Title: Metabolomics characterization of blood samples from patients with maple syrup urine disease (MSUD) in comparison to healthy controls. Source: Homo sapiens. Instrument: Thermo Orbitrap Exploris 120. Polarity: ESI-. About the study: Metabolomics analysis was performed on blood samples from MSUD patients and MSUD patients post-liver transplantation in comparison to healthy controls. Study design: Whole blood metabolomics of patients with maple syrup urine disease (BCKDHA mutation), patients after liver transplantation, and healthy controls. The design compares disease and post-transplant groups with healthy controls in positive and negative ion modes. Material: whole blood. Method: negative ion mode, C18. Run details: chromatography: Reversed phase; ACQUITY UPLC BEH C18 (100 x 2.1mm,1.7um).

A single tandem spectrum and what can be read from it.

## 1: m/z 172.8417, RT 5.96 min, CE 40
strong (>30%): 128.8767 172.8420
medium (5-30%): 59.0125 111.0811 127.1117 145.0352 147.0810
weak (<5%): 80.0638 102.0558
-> Reads as inorganic or metal-containing ion. This scan alone may not settle the call. (p = 0.78)
